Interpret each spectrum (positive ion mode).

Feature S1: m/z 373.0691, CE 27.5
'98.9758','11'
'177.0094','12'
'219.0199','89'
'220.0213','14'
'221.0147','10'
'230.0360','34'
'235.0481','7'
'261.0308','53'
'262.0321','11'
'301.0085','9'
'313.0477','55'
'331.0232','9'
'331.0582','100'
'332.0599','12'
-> Neutral losses: C2H2O to 331.0582, C2H4O2 to 313.0477. No confident formula. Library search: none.

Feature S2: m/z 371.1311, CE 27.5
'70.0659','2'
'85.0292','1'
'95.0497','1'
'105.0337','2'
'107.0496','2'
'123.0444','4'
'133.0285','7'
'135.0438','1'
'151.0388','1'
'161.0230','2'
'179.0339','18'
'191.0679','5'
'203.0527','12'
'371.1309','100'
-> Ion formula probably C15H24NaO9+. Estimated probability 0.58.
Annotated peaks: 85.0292 = C4H5O2+; 95.0497 = C6H7O+; 105.0337 = C7H5O+; 107.0496 = C7H7O+; 123.0444 = C7H7O2+; 133.0285 = C8H5O2+; 135.0438 = C8H7O2+; 151.0388 = C8H7O3+; 161.0230 = C9H5O3+; 179.0339 = C9H7O4+; 191.0679 = C9H12NaO3+; 203.0527 = C6H12NaO6+; 371.1309 = C15H24NaO9+ (precursor)

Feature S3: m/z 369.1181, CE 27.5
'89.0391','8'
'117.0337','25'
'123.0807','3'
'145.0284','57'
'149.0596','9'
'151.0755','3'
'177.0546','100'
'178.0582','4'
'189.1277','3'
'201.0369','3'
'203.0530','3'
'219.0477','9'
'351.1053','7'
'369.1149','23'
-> [M+H]+ of C17H20O9; best candidate, uncertain: 3-O-Feruloylquinic acid, COc1cc(C=CC(=O)OC2CC(O)(C(=O)O)CC(O)C2O)ccc1O. Class: Organooxygen compounds. Estimated probability 0.67.
Annotated peaks: 89.0391 = C7H5+; 117.0337 = C8H5O+; 145.0284 = C9H5O2+; 149.0596 = C9H9O2+; 177.0546 = C10H9O3+; 369.1149 = C17H21O9+ (precursor)
Ranked candidates for C17H20O9 [M+H]+: 67% 3-O-Feruloylquinic acid, COc1cc(C=CC(=O)OC2CC(O)(C(=O)O)CC(O)C2O)ccc1O; 8% COc1ccc(C=CC(=O)OC2CC(O)(C(=O)O)CC(O)C2O)cc1O; 4% 4-Feruloylquinic acid, COc1cc(C=CC(=O)OC2C(O)CC(O)(C(=O)O)CC2O)ccc1O; 21% not listed

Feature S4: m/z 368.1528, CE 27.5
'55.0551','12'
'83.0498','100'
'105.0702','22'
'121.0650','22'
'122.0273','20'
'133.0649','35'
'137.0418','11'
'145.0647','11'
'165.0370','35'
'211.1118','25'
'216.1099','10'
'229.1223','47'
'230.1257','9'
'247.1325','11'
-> Ion formula probably C18H26NO5S+. Estimated probability 0.60.
Annotated peaks: 55.0551 = C4H7+; 83.0498 = C5H7O+; 105.0702 = C8H9+; 121.0650 = C8H9O+; 122.0273 = C3H8NO2S+; 133.0649 = C9H9O+; 137.0418 = C8H9S+; 145.0647 = C10H9O+; 165.0370 = C9H9OS+; 211.1118 = C15H15O+; 229.1223 = C15H17O2+; 247.1325 = C15H19O3+

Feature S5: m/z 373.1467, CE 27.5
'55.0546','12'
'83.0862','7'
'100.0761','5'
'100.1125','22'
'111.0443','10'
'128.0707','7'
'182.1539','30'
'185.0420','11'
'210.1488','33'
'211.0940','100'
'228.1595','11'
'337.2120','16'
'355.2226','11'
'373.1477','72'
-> Neutral losses: C6H10O5 to 211.0940. Small ions: 128.0707 C6H10NO2+, 111.0443 C6H7O2+, 100.1125 C6H14N+, 100.0761 C5H10NO+, 55.0546 C4H7+. No confident formula. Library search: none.

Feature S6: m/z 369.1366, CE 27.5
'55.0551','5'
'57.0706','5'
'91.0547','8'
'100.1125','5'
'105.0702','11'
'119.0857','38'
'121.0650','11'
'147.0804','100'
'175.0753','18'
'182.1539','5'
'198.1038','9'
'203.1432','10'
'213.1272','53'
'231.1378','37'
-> Small ions: 121.0650 C8H9O+, 119.0857 C9H11+, 105.0702 C8H9+, 100.1125 C6H14N+, 91.0547 C7H7+. Candidate ion formulas, none certain: C18H25O6S+ (87% of fragment height); C20H22N2O3P+ (94% of fragment height). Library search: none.

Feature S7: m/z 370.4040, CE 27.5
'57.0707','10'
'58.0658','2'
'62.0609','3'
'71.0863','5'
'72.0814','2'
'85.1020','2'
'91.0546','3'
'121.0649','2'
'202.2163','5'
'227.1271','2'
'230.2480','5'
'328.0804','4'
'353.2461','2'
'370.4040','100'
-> Ion formula probably C24H52NO+. Estimated probability 0.68.
Annotated peaks: 57.0707 = C4H9+; 58.0658 = C3H8N+; 62.0609 = C2H8NO+; 71.0863 = C5H11+; 72.0814 = C4H10N+; 85.1020 = C6H13+; 202.2163 = C12H28NO+; 230.2480 = C14H32NO+; 370.4040 = C24H52NO+ (precursor)

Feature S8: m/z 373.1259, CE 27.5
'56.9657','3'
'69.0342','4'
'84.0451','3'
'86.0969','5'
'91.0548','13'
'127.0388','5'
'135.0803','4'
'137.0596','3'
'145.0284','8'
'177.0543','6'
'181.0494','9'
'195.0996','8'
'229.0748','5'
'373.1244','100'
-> Small ions: 135.0803 C9H11O+, 127.0388 C6H7O3+, 91.0548 C7H7+, 86.0969 C5H12N+, 84.0451 C4H6NO+. No confident formula. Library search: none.

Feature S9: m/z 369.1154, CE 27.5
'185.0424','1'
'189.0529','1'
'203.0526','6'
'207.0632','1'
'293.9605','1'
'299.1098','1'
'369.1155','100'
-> Tentatively aucubin, OCC1=CC(O)C2C=COC(OC3OC(CO)C(O)C(O)C3O)C12 or a related isomer (C15H22O9, [M+Na]+). Class: Prenol lipids. Estimated probability 0.69.
Annotated peaks: 185.0424 = C6H10NaO5+; 189.0529 = C9H10NaO3+; 203.0526 = C6H12NaO6+; 207.0632 = C9H12NaO4+; 299.1098 = C12H20NaO7+ loss of C3H2O2; 369.1155 = C15H22NaO9+ (precursor)
Ranked candidates for C15H22O9 [M+Na]+: 69% aucubin, OCC1=CC(O)C2C=COC(OC3OC(CO)C(O)C(O)C3O)C12; 4% 8-epi-Grandifloric acid, O=C(O)C1CCC2C=COC(OC3OC(CO)C(O)C(O)C3O)C21; 27% not listed

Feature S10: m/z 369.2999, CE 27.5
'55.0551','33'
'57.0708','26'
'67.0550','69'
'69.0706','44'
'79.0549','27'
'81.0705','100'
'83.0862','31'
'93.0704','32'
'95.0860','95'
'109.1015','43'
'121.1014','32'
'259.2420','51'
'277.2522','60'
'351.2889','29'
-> Probably MG 19:2, C22H40O4, as [M+H]+. Estimated probability 0.80.
Annotated peaks: 55.0551 = C4H7+; 57.0708 = C4H9+; 67.0550 = C5H7+; 69.0706 = C5H9+; 79.0549 = C6H7+; 81.0705 = C6H9+; 83.0862 = C6H11+; 93.0704 = C7H9+; 95.0860 = C7H11+; 109.1015 = C8H13+; 121.1014 = C9H13+; 259.2420 = C19H31+; 277.2522 = C19H33O+ loss of C3H8O3; 351.2889 = C22H39O3+ loss of H2O

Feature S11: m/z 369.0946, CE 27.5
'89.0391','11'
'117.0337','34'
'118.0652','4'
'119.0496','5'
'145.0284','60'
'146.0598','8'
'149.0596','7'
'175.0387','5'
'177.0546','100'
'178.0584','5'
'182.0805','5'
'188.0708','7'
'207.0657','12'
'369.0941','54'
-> Small ions: 146.0598 C9H8NO+, 89.0391 C7H5+. No confident formula. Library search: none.

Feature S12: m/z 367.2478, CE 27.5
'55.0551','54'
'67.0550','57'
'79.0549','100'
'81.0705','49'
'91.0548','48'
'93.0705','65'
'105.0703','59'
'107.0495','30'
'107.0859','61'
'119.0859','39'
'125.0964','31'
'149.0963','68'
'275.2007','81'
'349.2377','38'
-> A weak lead: MG 18:4;O, C21H34O5, [M+H]+. Estimated probability 0.69.
Annotated peaks: 55.0551 = C4H7+; 67.0550 = C5H7+; 79.0549 = C6H7+; 81.0705 = C6H9+; 91.0548 = C7H7+; 93.0705 = C7H9+; 105.0703 = C8H9+; 107.0495 = C7H7O+; 107.0859 = C8H11+; 119.0859 = C9H11+; 125.0964 = C8H13O+; 149.0963 = C10H13O+; 275.2007 = C18H27O2+ loss of C3H8O3; 349.2377 = C21H33O4+ loss of H2O

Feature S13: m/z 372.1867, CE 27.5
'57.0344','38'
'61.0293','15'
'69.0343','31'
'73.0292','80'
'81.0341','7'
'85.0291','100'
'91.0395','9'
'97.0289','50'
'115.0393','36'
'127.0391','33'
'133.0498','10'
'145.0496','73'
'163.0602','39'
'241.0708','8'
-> Tentatively CCCOC1OC(COC2OCC(O)C(O)C2O)C(O)C(O)C1O or a related isomer (C14H26O10, [M+NH4]+). Estimated probability 0.50.
Annotated peaks: 57.0344 = C3H5O+; 61.0293 = C2H5O2+; 69.0343 = C4H5O+; 73.0292 = C3H5O2+; 81.0341 = C5H5O+; 85.0291 = C4H5O2+; 91.0395 = C3H7O3+; 97.0289 = C5H5O2+; 115.0393 = C5H7O3+; 127.0391 = C6H7O3+; 133.0498 = C5H9O4+; 145.0496 = C6H9O4+; 163.0602 = C6H11O5+; 241.0708 = C11H13O6+
Ranked candidates for C14H26O10 [M+NH4]+: 25% CCCOC1OC(COC2OCC(O)C(O)C2O)C(O)C(O)C1O; 4% CC(C)OC1OC(COC2OCC(O)C(O)C2O)C(O)C(O)C1O; 71% not listed

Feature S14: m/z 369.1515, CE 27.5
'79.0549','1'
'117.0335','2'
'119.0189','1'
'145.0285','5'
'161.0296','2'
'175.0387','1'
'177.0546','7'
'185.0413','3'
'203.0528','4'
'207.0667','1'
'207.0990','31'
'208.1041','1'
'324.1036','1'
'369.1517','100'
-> Neutral losses: C6H10O5 to 207.0990. No confident formula. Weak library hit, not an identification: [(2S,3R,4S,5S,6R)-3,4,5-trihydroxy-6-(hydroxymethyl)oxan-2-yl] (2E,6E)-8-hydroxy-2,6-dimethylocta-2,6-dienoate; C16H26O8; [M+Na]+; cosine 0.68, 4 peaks.

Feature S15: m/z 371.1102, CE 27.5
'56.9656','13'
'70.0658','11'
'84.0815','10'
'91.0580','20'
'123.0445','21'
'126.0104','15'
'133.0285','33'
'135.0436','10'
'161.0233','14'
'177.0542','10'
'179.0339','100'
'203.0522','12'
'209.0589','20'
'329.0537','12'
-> Small ions: 123.0445 C7H7O2+. No confident formula. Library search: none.

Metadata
Study organism: Leonurus japonicus
Instrument: Q Exactive
Study: Reference metabolome of Leonurus japonicus, several tissues, redundant spectra removed
